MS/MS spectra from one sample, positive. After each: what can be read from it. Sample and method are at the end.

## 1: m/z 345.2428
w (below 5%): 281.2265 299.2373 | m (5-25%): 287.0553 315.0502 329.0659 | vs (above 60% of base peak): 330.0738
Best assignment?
Ion formula probably C22H33O3+. tR 8.8 min.

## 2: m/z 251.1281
w (below 5%): 81.0701 93.0700 107.0856 109.1013 [C8H13+ loss of C6H6O4] 119.0856 121.1012 [C9H13+ loss of C5H6O4] 133.1012 135.0441 135.1168 145.1012 149.0962 149.1328 159.1171 163.1483 173.1327 177.1277 187.1483 191.1433 205.1590 215.1796 | m (5-25%): 95.0856 [C7H11+ loss of C7H8O4] 139.0390 [C7H7O3+ loss of C7H12O] 153.0547 [C8H9O3+ loss of C6H10O] 174.9923 233.1539 233.1900 | vs (above 60% of base peak): 98.9842 209.1174 [C12H17O3+ loss of C2H2O]
Annotation?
Likely formula C14H18O4 ([M+H]+, ion C14H19O4+). Estimated probability 0.83. tR 9.3 min.

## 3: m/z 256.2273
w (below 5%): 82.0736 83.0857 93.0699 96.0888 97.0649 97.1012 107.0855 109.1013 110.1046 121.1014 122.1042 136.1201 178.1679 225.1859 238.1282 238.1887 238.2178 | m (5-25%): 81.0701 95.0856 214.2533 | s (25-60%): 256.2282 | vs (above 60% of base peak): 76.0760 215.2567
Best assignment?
Composition C15H30NO2+; not identified further. tR 9.8 min.

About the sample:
Source given for the study: environmental samples
MS platform: Q Exactive
Sample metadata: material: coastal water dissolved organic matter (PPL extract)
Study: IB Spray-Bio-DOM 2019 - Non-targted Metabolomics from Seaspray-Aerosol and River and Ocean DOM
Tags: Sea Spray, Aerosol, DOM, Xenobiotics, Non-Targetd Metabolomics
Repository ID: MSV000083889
